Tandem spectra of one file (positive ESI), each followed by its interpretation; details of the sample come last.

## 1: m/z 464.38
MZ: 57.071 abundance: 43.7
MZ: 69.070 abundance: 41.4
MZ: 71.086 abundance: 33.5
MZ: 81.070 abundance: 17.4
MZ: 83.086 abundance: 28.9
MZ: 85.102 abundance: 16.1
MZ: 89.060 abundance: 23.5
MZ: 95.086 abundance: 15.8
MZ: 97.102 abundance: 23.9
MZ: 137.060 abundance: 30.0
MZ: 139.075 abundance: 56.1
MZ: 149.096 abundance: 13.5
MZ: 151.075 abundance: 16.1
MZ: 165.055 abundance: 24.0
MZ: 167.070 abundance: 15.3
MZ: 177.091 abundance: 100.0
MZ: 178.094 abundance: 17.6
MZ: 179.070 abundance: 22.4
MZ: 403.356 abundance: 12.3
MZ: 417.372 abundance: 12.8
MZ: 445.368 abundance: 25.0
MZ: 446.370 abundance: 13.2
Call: Fragments with one fitting formula: 149.096 C10H13O+, 97.102 C7H13+, 95.086 C7H11+, 89.060 C4H9O2+, 85.102 C6H13+, 83.086 C6H11+, 81.070 C6H9+, 71.086 C5H11+, 69.070 C5H9+, 57.071 C4H9+. Commonly read as 89.060 (polyethylene glycol unit), though other structures fit. No formula scored well. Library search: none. It comes off at 529 s.

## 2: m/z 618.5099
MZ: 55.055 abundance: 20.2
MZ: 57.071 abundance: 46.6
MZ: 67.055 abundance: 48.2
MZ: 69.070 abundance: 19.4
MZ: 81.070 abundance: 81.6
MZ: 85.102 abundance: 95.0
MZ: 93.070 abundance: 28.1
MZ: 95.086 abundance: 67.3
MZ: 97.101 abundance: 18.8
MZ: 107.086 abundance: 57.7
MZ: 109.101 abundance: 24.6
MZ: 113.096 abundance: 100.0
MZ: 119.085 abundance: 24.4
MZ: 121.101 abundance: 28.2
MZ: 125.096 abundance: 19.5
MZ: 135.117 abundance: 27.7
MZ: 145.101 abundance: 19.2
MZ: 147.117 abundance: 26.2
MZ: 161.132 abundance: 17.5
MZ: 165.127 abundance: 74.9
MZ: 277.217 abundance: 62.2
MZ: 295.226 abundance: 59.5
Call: Fragments with one fitting formula: 165.127 C11H17O+, 161.132 C12H17+, 147.117 C11H15+, 145.101 C11H13+, 135.117 C10H15+, 125.096 C8H13O+, 121.101 C9H13+, 119.085 C9H11+, 113.096 C7H13O+, 109.101 C8H13+, 107.086 C8H11+, 97.101 C7H13+, 95.086 C7H11+, 93.070 C7H9+, 85.102 C6H13+, 81.070 C6H9+, 69.070 C5H9+, 67.055 C5H7+, 57.071 C4H9+, 55.055 C4H7+. No formula scored well. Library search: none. It comes off at 532 s.

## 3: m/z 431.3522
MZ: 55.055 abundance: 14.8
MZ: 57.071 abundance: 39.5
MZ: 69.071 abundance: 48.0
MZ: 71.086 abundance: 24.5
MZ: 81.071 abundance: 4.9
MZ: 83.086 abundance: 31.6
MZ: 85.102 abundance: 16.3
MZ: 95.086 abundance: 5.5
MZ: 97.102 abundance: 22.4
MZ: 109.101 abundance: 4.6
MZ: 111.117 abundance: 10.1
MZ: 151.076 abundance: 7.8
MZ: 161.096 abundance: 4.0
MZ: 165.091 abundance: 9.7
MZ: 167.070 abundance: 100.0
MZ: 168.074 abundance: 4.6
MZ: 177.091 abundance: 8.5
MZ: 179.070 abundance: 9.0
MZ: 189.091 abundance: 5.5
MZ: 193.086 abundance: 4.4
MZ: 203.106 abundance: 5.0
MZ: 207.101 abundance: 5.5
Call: Fragments with one fitting formula: 111.117 C8H15+, 97.102 C7H13+, 95.086 C7H11+, 85.102 C6H13+, 83.086 C6H11+, 71.086 C5H11+, 69.071 C5H9+. No formula scored well. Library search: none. It comes off at 532 s.

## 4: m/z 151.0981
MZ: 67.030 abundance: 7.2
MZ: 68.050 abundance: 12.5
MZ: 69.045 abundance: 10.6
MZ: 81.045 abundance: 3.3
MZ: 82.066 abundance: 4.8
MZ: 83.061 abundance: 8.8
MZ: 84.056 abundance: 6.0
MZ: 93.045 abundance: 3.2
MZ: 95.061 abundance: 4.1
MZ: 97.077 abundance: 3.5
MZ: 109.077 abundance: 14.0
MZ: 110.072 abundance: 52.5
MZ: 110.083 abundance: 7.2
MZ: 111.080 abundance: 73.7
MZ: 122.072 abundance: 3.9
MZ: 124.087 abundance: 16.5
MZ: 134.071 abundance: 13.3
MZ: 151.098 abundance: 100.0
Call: Fragments with one fitting formula: 134.071 C7H8N3+, 124.087 C6H10N3+, 122.072 C6H8N3+, 110.072 C5H8N3+, 109.077 C6H9N2+, 95.061 C5H7N2+, 84.056 C3H6N3+, 83.061 C4H7N2+, 82.066 C5H8N+, 68.050 C4H6N+. Commonly read as 110.072 (histidine immonium), though other structures fit. No formula scored well. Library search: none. It comes off at 530 s.

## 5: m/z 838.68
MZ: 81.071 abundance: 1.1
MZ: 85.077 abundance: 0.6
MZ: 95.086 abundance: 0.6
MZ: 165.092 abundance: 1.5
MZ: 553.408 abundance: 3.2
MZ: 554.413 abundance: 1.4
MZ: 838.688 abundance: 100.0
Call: Fragments with one fitting formula: 165.092 C10H13O2+, 95.086 C7H11+, 85.077 C4H9N2+, 81.071 C6H9+. No formula scored well. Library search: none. It comes off at 532 s.

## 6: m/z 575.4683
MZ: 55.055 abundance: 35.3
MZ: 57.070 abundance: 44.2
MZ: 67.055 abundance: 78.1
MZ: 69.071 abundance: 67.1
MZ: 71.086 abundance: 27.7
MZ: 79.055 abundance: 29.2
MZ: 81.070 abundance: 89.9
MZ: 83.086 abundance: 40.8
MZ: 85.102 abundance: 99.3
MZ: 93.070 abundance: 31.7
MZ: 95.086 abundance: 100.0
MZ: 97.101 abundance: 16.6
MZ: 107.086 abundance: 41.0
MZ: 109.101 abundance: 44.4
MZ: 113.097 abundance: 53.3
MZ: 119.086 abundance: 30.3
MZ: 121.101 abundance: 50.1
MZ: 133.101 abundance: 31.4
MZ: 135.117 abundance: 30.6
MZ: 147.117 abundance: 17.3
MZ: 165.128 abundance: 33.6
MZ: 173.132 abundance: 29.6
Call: Fragments with one fitting formula: 173.132 C13H17+, 165.128 C11H17O+, 135.117 C10H15+, 133.101 C10H13+, 121.101 C9H13+, 119.086 C9H11+, 113.097 C7H13O+, 109.101 C8H13+, 107.086 C8H11+, 97.101 C7H13+, 95.086 C7H11+, 93.070 C7H9+, 85.102 C6H13+, 83.086 C6H11+, 81.070 C6H9+, 79.055 C6H7+, 71.086 C5H11+, 67.055 C5H7+, 57.070 C4H9+, 55.055 C4H7+. No formula scored well. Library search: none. It comes off at 533 s.

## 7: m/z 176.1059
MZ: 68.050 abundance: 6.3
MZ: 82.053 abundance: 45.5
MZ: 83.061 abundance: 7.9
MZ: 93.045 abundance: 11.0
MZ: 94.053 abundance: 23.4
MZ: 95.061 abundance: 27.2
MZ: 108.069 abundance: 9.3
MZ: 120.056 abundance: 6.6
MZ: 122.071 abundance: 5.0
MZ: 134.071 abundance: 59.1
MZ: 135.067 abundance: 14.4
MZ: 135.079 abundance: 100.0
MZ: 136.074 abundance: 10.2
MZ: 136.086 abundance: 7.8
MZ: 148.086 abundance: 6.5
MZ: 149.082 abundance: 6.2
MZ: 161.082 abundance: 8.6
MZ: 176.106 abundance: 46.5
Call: Fragments with one fitting formula: 161.082 C8H9N4+, 149.082 C7H9N4+, 135.067 C6H7N4+, 134.071 C7H8N3+, 120.056 C6H6N3+, 68.050 C4H6N+. No formula scored well. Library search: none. It comes off at 531 s.

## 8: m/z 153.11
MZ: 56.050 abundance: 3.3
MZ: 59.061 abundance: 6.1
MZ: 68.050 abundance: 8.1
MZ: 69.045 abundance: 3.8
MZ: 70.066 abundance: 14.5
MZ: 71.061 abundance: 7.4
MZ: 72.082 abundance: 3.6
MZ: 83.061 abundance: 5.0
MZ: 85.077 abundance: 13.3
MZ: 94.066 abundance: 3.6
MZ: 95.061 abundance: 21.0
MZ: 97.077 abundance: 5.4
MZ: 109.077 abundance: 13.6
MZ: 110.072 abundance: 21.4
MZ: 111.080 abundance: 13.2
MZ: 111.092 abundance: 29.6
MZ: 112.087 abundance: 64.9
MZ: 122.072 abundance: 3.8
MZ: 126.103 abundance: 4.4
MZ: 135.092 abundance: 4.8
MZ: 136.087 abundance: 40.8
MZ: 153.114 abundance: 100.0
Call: Fragments with one fitting formula: 85.077 C4H9N2+, 71.061 C3H7N2+, 70.066 C4H8N+. Commonly read as 70.066 (proline immonium), though other structures fit. No formula scored well. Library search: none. It comes off at 530 s.

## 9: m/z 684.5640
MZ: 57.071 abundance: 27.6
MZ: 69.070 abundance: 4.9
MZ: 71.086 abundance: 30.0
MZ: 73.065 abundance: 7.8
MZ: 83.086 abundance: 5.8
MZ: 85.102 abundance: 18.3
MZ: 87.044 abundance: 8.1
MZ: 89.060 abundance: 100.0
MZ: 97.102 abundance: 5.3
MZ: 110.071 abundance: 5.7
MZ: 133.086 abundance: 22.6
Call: Fragments with one fitting formula: 133.086 C6H13O3+, 110.071 C5H8N3+, 97.102 C7H13+, 89.060 C4H9O2+, 87.044 C4H7O2+, 85.102 C6H13+, 83.086 C6H11+, 73.065 C4H9O+, 71.086 C5H11+. Commonly read as 133.086 (polyethylene glycol unit), 89.060 (polyethylene glycol unit), though other structures fit. No formula scored well. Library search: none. It comes off at 531 s.

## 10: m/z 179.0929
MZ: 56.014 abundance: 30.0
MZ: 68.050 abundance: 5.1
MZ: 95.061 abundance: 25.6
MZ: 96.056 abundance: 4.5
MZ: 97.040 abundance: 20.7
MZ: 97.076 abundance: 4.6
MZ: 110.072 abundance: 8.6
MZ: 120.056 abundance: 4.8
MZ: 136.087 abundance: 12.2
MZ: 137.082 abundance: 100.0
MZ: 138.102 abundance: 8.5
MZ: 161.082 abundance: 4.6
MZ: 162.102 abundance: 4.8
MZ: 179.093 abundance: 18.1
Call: Fragments with one fitting formula: 137.082 C6H9N4+, 136.087 C7H10N3+, 110.072 C5H8N3+, 97.040 C4H5N2O+, 95.061 C5H7N2+, 68.050 C4H6N+. No formula scored well. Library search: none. It comes off at 528 s.

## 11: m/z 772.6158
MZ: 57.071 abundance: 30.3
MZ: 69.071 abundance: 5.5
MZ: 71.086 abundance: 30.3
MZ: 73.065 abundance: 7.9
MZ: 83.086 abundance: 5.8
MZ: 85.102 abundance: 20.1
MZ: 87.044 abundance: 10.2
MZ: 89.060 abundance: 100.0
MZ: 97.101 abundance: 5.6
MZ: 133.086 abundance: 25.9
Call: Fragments with one fitting formula: 133.086 C6H13O3+, 97.101 C7H13+, 89.060 C4H9O2+, 87.044 C4H7O2+, 85.102 C6H13+, 83.086 C6H11+, 73.065 C4H9O+, 71.086 C5H11+. Commonly read as 133.086 (polyethylene glycol unit), 89.060 (polyethylene glycol unit), though other structures fit. No formula scored well. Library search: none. It comes off at 530 s.

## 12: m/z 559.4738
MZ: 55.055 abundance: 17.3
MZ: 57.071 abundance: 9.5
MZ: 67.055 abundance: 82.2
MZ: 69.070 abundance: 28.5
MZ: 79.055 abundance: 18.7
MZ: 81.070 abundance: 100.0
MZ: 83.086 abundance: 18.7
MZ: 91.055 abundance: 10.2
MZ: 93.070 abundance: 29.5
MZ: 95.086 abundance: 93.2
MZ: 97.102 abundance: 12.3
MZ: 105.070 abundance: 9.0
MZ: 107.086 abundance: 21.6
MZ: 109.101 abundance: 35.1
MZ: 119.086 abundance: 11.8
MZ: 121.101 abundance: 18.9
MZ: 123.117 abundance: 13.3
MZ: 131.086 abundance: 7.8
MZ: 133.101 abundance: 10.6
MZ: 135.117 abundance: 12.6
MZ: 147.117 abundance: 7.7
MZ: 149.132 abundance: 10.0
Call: Fragments with one fitting formula: 149.132 C11H17+, 147.117 C11H15+, 135.117 C10H15+, 133.101 C10H13+, 131.086 C10H11+, 123.117 C9H15+, 121.101 C9H13+, 119.086 C9H11+, 109.101 C8H13+, 107.086 C8H11+, 105.070 C8H9+, 97.102 C7H13+, 95.086 C7H11+, 93.070 C7H9+, 91.055 C7H7+, 83.086 C6H11+, 81.070 C6H9+, 79.055 C6H7+, 69.070 C5H9+, 67.055 C5H7+, 57.071 C4H9+. No formula scored well. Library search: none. It comes off at 528 s.

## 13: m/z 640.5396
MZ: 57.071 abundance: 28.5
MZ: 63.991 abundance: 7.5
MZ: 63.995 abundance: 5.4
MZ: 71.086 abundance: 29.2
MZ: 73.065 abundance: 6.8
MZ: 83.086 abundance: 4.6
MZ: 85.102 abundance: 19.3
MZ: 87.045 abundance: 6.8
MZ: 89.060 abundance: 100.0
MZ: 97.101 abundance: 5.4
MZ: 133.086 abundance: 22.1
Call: Fragments with one fitting formula: 133.086 C6H13O3+, 97.101 C7H13+, 89.060 C4H9O2+, 87.045 C4H7O2+, 85.102 C6H13+, 73.065 C4H9O+, 71.086 C5H11+, 57.071 C4H9+. Commonly read as 133.086 (polyethylene glycol unit), 89.060 (polyethylene glycol unit), though other structures fit. No formula scored well. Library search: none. It comes off at 530 s.

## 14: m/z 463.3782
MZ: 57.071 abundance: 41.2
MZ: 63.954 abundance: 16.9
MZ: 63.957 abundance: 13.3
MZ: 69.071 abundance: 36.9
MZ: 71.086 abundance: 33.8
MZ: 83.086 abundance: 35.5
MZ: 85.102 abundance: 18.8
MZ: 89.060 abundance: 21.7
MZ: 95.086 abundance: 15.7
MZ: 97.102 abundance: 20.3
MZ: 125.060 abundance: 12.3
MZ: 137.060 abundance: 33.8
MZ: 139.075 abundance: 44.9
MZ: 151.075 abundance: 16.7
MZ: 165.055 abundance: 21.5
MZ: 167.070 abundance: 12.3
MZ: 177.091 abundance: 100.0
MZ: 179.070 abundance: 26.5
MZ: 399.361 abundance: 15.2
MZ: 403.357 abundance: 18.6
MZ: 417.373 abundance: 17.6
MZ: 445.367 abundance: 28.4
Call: Fragments with one fitting formula: 125.060 C7H9O2+, 97.102 C7H13+, 95.086 C7H11+, 89.060 C4H9O2+, 85.102 C6H13+, 83.086 C6H11+, 71.086 C5H11+, 69.071 C5H9+. Commonly read as 89.060 (polyethylene glycol unit), though other structures fit. No formula scored well. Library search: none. It comes off at 532 s.

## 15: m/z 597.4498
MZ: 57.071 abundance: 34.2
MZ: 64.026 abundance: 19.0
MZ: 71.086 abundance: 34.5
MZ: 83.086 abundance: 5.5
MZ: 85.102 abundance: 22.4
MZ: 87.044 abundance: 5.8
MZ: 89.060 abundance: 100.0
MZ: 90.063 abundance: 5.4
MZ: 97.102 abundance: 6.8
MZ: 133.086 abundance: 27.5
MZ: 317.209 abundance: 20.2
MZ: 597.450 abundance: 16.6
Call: Fragments with one fitting formula: 133.086 C6H13O3+, 97.102 C7H13+, 89.060 C4H9O2+, 87.044 C4H7O2+, 85.102 C6H13+, 83.086 C6H11+, 71.086 C5H11+. Commonly read as 133.086 (polyethylene glycol unit), 89.060 (polyethylene glycol unit), though other structures fit. No formula scored well. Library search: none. It comes off at 532 s.

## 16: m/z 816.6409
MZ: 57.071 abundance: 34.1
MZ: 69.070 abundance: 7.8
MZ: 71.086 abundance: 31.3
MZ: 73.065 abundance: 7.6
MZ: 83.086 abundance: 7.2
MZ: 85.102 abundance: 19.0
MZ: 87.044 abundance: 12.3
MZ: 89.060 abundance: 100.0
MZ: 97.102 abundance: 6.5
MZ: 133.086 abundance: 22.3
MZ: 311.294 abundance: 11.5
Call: Fragments with one fitting formula: 133.086 C6H13O3+, 97.102 C7H13+, 89.060 C4H9O2+, 87.044 C4H7O2+, 85.102 C6H13+, 83.086 C6H11+, 73.065 C4H9O+, 71.086 C5H11+, 69.070 C5H9+, 57.071 C4H9+. Commonly read as 133.086 (polyethylene glycol unit), 89.060 (polyethylene glycol unit), though other structures fit. No formula scored well. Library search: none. It comes off at 533 s.

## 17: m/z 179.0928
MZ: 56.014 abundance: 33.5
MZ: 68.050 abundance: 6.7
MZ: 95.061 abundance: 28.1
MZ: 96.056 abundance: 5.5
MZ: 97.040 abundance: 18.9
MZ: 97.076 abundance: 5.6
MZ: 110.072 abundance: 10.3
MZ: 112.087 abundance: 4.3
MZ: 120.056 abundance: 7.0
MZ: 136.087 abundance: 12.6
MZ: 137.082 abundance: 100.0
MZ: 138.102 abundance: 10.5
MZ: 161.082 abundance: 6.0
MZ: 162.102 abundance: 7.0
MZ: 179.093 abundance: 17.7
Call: Fragments with one fitting formula: 161.082 C8H9N4+, 137.082 C6H9N4+, 136.087 C7H10N3+, 120.056 C6H6N3+, 110.072 C5H8N3+, 97.076 C5H9N2+, 97.040 C4H5N2O+, 96.056 C4H6N3+, 95.061 C5H7N2+, 68.050 C4H6N+. No formula scored well. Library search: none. It comes off at 531 s.

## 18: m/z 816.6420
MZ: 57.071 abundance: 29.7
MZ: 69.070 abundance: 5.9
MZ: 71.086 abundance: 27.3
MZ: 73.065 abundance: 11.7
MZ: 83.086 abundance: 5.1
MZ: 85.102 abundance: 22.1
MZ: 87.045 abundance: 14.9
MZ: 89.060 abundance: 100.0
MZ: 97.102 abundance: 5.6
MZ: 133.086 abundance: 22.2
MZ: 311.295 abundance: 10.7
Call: Fragments with one fitting formula: 133.086 C6H13O3+, 97.102 C7H13+, 89.060 C4H9O2+, 87.045 C4H7O2+, 85.102 C6H13+, 83.086 C6H11+, 73.065 C4H9O+, 71.086 C5H11+, 69.070 C5H9+. Commonly read as 133.086 (polyethylene glycol unit), 89.060 (polyethylene glycol unit), though other structures fit. No formula scored well. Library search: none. It comes off at 528 s.

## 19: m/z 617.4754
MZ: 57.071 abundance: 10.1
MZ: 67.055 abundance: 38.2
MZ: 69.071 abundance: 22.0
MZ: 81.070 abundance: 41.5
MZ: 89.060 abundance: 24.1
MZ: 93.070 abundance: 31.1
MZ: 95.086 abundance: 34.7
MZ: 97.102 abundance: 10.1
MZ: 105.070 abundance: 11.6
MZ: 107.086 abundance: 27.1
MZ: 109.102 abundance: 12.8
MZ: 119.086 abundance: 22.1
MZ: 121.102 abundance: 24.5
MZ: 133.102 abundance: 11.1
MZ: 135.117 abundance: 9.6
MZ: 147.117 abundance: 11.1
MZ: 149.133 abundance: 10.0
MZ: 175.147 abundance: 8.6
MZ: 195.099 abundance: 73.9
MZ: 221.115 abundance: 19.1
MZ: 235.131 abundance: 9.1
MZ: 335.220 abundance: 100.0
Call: Fragments with one fitting formula: 149.133 C11H17+, 147.117 C11H15+, 135.117 C10H15+, 133.102 C10H13+, 121.102 C9H13+, 119.086 C9H11+, 109.102 C8H13+, 107.086 C8H11+, 105.070 C8H9+, 97.102 C7H13+, 95.086 C7H11+, 93.070 C7H9+, 89.060 C4H9O2+, 81.070 C6H9+, 69.071 C5H9+, 57.071 C4H9+. Commonly read as 89.060 (polyethylene glycol unit), though other structures fit. No formula scored well. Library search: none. It comes off at 527 s.

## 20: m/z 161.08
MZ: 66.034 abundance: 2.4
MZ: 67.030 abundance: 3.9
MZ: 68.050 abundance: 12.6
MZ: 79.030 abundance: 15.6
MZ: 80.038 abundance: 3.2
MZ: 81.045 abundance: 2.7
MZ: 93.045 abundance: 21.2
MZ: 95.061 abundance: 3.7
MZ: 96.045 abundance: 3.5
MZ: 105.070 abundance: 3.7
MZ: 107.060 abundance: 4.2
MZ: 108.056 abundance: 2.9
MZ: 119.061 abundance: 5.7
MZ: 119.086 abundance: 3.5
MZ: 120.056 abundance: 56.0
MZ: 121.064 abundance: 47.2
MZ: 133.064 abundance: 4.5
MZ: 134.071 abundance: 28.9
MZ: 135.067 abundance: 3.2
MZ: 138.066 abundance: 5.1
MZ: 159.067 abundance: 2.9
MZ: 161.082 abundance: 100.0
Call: Fragments with one fitting formula: 108.056 C5H6N3+, 107.060 C6H7N2+, 96.045 C5H6NO+, 95.061 C5H7N2+, 93.045 C5H5N2+, 79.030 C4H3N2+, 68.050 C4H6N+, 67.030 C3H3N2+. No formula scored well. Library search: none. It comes off at 533 s.

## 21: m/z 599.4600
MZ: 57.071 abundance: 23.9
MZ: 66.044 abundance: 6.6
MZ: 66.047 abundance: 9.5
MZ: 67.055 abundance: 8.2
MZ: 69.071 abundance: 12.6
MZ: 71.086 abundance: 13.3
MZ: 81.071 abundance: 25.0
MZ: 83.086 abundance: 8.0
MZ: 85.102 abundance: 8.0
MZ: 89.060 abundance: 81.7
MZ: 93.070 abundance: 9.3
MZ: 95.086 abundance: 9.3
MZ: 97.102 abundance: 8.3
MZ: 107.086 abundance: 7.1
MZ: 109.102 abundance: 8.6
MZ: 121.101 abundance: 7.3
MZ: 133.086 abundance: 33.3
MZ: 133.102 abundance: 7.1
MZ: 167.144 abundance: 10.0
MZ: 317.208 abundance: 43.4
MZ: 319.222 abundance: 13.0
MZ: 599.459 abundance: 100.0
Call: Fragments with one fitting formula: 167.144 C11H19O+, 133.102 C10H13+, 133.086 C6H13O3+, 121.101 C9H13+, 109.102 C8H13+, 107.086 C8H11+, 95.086 C7H11+, 93.070 C7H9+, 89.060 C4H9O2+, 85.102 C6H13+, 83.086 C6H11+, 81.071 C6H9+, 71.086 C5H11+. Commonly read as 133.086 (polyethylene glycol unit), 89.060 (polyethylene glycol unit), though other structures fit. No formula scored well. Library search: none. It comes off at 530 s.

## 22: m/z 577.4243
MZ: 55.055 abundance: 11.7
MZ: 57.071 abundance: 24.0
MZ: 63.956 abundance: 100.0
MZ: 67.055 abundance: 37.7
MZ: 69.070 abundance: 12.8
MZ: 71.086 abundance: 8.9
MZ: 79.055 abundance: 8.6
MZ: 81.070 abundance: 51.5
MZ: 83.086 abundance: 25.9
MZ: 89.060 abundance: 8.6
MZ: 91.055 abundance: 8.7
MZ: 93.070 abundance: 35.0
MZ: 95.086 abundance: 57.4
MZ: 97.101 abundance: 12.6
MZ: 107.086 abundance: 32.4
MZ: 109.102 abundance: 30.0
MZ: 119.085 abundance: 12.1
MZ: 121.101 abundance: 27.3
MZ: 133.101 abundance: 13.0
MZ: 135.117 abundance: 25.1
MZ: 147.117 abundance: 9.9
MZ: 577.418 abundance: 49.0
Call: Fragments with one fitting formula: 147.117 C11H15+, 135.117 C10H15+, 133.101 C10H13+, 121.101 C9H13+, 119.085 C9H11+, 109.102 C8H13+, 107.086 C8H11+, 97.101 C7H13+, 95.086 C7H11+, 93.070 C7H9+, 91.055 C7H7+, 89.060 C4H9O2+, 83.086 C6H11+, 81.070 C6H9+, 79.055 C6H7+, 71.086 C5H11+, 69.070 C5H9+, 67.055 C5H7+, 57.071 C4H9+. No formula scored well. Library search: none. It comes off at 529 s.

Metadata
Sample origin: Euphorbiaceae
Mass spectrometer: Q-Exactive Plus
Preparation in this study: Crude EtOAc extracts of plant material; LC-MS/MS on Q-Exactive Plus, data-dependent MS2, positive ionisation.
Setting: New Caledonia
Method: Q-Exactive Plus, ddMS2, positive mode
Material: plant crude extract
Extract: ethyl acetate
Project: New Caledonian Euphorbiaceae part2
Repository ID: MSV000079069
